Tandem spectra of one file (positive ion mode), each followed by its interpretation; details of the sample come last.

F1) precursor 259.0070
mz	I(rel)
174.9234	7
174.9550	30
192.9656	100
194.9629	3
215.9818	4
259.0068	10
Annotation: Reads as inorganic or metal-containing ion. (p = 0.65). RT = 0.7 min

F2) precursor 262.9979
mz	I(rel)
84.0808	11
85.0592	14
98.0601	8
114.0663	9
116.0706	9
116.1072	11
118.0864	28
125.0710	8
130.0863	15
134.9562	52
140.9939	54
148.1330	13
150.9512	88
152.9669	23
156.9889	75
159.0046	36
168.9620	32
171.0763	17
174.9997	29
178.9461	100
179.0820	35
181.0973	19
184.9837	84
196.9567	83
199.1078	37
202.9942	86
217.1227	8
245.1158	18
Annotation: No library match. Formula: undetermined. RT = 0.9 min

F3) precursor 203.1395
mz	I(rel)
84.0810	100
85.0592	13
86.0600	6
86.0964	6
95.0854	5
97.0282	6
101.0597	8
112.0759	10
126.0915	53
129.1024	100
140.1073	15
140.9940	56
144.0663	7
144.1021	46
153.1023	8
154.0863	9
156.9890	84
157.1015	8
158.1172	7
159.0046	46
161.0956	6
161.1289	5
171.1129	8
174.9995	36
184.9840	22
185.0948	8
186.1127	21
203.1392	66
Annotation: Ion C9H19N2O3+, likely [M+H]+ of C9H18N2O3; structure open. (p = 0.81). RT = 0.9 min.
Possible structures for C9H18N2O3 [M+H]+ (probability): N(alpha)-acetyl-lysine methyl ester, COC(=O)C(CCCCN)NC(C)=O, p=29%; not listed, p=71%
Peak assignments: 84.0810: C5H10N+; 86.0964: C5H12N+; 95.0854: C7H11+; 97.0282: C5H5O2+; 101.0597: C5H9O2+; 112.0759: C6H10NO+; 126.0915: C7H12NO+; 129.1024: C6H13N2O+; 140.1073: C8H14NO+; 144.0663: C6H10NO3+; 144.1021: C7H14NO2+; 153.1023: C8H13N2O+; 154.0863: C8H12NO2+; 158.1172: C8H16NO2+; 161.1289: C7H17N2O2+; 171.1129: C8H15N2O2+; 186.1127: C9H16NO3+; 203.1392: C9H19N2O3+ precursor

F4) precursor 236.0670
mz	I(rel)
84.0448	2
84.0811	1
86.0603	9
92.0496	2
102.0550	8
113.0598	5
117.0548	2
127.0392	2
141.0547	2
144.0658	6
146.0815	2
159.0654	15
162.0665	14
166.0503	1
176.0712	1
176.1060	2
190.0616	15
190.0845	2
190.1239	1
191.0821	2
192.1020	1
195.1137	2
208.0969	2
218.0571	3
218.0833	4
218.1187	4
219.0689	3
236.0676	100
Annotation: Tentative composition C10H10N3O4+. The call may need more than this one scan. RT = 2.2 min

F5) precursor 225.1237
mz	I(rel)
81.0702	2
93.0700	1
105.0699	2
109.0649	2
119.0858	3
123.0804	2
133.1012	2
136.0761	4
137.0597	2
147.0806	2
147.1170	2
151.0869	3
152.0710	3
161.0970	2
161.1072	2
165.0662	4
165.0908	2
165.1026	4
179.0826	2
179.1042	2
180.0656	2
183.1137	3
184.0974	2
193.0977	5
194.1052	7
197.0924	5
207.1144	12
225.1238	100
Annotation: Ion C11H17N2O3+, likely [M+H]+ of C11H16N2O3; structure open. (p = 0.78). RT = 2.3 min.
Possible structures for C11H16N2O3 [M+H]+ (probability): Nifenalol, CC(C)NCC(O)c1ccc([N+](=O)[O-])cc1, p=32%; CON1C2C3CCCCN3C(=O)C21C(C)=O, p=3%; not listed, p=65%
Peak assignments: 81.0702: C6H9+; 93.0700: C7H9+; 105.0699: C8H9+; 109.0649: C7H9O+; 119.0858: C9H11+; 123.0804: C8H11O+; 136.0761: C8H10NO+; 137.0597: C8H9O2+; 147.0806: C10H11O+; 151.0869: C8H11N2O+; 152.0710: C8H10NO2+; 161.1072: C10H13N2+; 165.0662: C8H9N2O2+; 165.0908: C10H13O2+; 165.1026: C9H13N2O+; 179.0826: C9H11N2O2+; 180.0656: C9H10NO3+; 183.1137: C9H15N2O2+; 184.0974: C9H14NO3+; 193.0977: C10H13N2O2+; 194.1052: C10H14N2O2+•; 197.0924: C9H13N2O3+; 225.1238: C11H17N2O3+ precursor

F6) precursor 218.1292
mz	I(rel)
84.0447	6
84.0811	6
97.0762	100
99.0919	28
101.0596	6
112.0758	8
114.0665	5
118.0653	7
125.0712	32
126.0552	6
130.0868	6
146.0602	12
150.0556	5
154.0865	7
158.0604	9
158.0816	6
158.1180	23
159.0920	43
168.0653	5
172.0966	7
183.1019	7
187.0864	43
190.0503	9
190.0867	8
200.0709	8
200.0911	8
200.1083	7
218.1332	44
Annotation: Tentatively Noramidopyrine, CNc1c(C)n(C)n(-c2ccccc2)c1=O (C12H15N3O, [M+H]+). (p = 0.62). RT = 2.4 min.
Possible structures for C12H15N3O [M+H]+ (probability): Noramidopyrine, CNc1c(C)n(C)n(-c2ccccc2)c1=O, p=62%; not listed, p=38%
Peak assignments: 84.0447: C4H6NO+; 84.0811: C5H10N+; 97.0762: C5H9N2+; 99.0919: C5H11N2+; 112.0758: C6H10NO+; 114.0665: C4H8N3O+; 118.0653: C8H8N+; 125.0712: C6H9N2O+; 146.0602: C9H8NO+; 158.0604: C10H8NO+; 159.0920: C10H11N2+; 187.0864: C11H11N2O+

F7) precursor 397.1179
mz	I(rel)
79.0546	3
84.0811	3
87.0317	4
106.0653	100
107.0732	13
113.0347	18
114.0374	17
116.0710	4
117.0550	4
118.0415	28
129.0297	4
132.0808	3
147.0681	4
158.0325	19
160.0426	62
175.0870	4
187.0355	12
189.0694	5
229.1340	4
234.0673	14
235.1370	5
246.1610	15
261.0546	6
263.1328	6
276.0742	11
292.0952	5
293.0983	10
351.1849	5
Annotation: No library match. Ranked ion formulas (unconfirmed): C16H21N4O6S+ (score 0.61, explains 90%). If right, neutral C16H20N4O6S, [M+H]+. If C16H21N4O6S+: peaks explained: 263.1328 C13H19N4S+, 261.0546 C9H13N2O5S+, 246.1610 C14H20N3O+, 187.0355 C6H7N2O5+, 160.0426 C6H10NO2S+, 117.0550 C5H9O3+, 114.0374 C5H8NS+, 113.0347 C4H5N2O2+, 106.0653 C7H8N+. RT = 3.0 min

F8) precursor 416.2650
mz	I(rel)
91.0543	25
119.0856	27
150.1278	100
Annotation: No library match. Ranked ion formulas (unconfirmed): C21H38NO7+ (score 0.88, explains 100%). If C21H38NO7+: fragment formulas: 150.1278 C10H16N+, 119.0856 C9H11+, 91.0543 C7H7+. RT = 3.3 min

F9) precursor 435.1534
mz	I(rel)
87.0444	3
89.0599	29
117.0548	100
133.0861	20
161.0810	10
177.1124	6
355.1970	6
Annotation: Tentative composition C15H31O12S+. This ion alone may not settle the call. (p = 0.87). RT = 3.6 min.
Peak assignments: 89.0599: C4H9O2+; 117.0548: C5H9O3+; 161.0810: C7H13O4+; 177.1124: C8H17O4+; 355.1970: C15H31O9+

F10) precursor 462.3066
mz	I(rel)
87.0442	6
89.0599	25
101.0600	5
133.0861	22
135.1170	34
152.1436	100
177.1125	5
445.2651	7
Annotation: Tentative composition C23H44NO8+. The call may need more than this one scan. (p = 0.62). RT = 3.7 min.
Peak assignments: 87.0442: C4H7O2+; 89.0599: C4H9O2+; 101.0600: C5H9O2+; 135.1170: C10H15+; 152.1436: C10H18N+; 177.1125: C8H17O4+

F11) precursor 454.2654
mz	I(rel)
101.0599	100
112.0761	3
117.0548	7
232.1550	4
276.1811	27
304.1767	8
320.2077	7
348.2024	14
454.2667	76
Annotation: Tentative composition C20H40NO10+. This ion alone may not settle the call. (p = 0.77). RT = 3.9 min.
Peak assignments: 101.0599: C5H9O2+; 117.0548: C5H9O3+; 232.1550: C11H22NO4+; 276.1811: C13H26NO5+; 304.1767: C14H26NO6+; 320.2077: C15H30NO6+; 348.2024: C16H30NO7+; 454.2667: C20H40NO10+ precursor

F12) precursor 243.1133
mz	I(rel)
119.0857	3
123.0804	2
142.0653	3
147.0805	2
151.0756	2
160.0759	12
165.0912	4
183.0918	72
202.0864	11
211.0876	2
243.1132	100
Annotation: Ion C14H15N2O2+, likely [M+H]+ of C14H14N2O2; structure open. (p = 0.80). RT = 4.8 min.
Possible structures for C14H14N2O2 [M+H]+ (probability): COC(=O)C1Cc2c([nH]c3ccccc23)C(C)=N1, p=38%; COC(=O)C1CN=C(C)c2[nH]c3ccccc3c21, p=5%; COC(=O)C1Cc2[nH]c3ccccc3c2C(C)=N1, p=3%; not listed, p=54%
Peak assignments: 160.0759: C10H10NO+; 165.0912: C10H13O2+; 183.0918: C12H11N2+; 202.0864: C12H12NO2+; 243.1132: C14H15N2O2+ precursor

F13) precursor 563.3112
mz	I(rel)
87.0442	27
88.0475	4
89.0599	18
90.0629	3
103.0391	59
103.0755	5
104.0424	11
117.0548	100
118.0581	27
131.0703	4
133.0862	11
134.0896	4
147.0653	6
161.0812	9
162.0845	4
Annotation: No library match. Formula: undetermined. Low-mass fragments fit 161.0812 C7H13O4+, 147.0653 C6H11O4+, 117.0548 C5H9O3+, 103.0755 C5H11O2+, 103.0391 C4H7O3+, 89.0599 C4H9O2+, 87.0442 C4H7O2+. RT = 5.1 min

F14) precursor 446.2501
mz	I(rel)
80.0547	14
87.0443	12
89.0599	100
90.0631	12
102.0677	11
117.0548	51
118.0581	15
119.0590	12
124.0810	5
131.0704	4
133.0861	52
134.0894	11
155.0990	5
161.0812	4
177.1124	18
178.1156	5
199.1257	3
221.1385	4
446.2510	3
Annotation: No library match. Ranked ion formulas (unconfirmed): C20H36N3O8+ (score 0.12, explains 63%). Low-mass fragments fit 117.0548 C5H9O3+, 89.0599 C4H9O2+, 87.0443 C4H7O2+. RT = 5.3 min

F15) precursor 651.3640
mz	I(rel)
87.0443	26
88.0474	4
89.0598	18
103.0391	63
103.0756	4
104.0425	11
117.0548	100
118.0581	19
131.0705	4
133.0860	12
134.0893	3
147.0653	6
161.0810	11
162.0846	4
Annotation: Ion C27H56NO16+, likely [M+NH4]+ of C27H52O16; structure open. Likely class: Carboxylic acids and derivatives. What was isolated is the M+1 isotope of that ion. (p = 0.85). RT = 5.4 min

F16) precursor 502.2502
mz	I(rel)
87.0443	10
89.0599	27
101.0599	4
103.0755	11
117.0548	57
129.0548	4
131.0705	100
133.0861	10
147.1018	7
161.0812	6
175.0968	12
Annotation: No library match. Ranked ion formulas (unconfirmed): C20H40NO13+ (score 0.79, explains 98%). If right, neutral C20H36O13, [M+NH4]+. If C20H40NO13+: peaks explained: 175.0968 C8H15O4+, 161.0812 C7H13O4+, 147.1018 C7H15O3+, 131.0705 C6H11O3+, 129.0548 C6H9O3+, 117.0548 C5H9O3+, 103.0755 C5H11O2+, 101.0599 C5H9O2+, 89.0599 C4H9O2+, 87.0443 C4H7O2+. RT = 5.9 min

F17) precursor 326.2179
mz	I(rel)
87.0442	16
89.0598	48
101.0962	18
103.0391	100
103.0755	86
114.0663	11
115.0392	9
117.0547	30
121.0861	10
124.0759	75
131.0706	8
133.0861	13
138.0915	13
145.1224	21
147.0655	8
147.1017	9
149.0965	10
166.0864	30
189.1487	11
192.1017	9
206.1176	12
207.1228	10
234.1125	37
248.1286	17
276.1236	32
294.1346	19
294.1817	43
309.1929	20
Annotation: The ion is C14H32NO7+. This scan alone may not settle the call. (p = 0.96). RT = 6.1 min.
Peak assignments: 87.0442: C4H7O2+; 89.0598: C4H9O2+; 101.0962: C6H13O+; 103.0391: C4H7O3+; 103.0755: C5H11O2+; 115.0392: C5H7O3+; 117.0547: C5H9O3+; 121.0861: C5H13O3+; 131.0706: C6H11O3+; 145.1224: C8H17O2+; 147.0655: C6H11O4+; 147.1017: C7H15O3+; 149.0965: C10H13O+; 166.0864: C9H12NO2+; 189.1487: C10H21O3+; 207.1228: C9H19O5+

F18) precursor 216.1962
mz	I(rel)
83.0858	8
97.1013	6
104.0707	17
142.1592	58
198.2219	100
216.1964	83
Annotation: Ion C12H26NO2+, likely [M+H]+ of C12H25NO2; structure open. RT = 6.1 min

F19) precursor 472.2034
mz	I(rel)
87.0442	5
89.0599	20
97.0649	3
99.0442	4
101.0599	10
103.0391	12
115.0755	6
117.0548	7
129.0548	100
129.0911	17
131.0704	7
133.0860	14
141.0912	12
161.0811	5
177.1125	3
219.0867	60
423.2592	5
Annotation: Tentative composition C18H34NO13+. (p = 0.57). RT = 6.2 min.
Peak assignments: 87.0442: C4H7O2+; 89.0599: C4H9O2+; 101.0599: C5H9O2+; 103.0391: C4H7O3+; 115.0755: C6H11O2+; 117.0548: C5H9O3+; 129.0548: C6H9O3+; 129.0911: C7H13O2+; 131.0704: C6H11O3+; 141.0912: C8H13O2+; 161.0811: C7H13O4+; 219.0867: C9H15O6+

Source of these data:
Source given for the study: environmental samples
Acquired on: Q Exactive
Sample: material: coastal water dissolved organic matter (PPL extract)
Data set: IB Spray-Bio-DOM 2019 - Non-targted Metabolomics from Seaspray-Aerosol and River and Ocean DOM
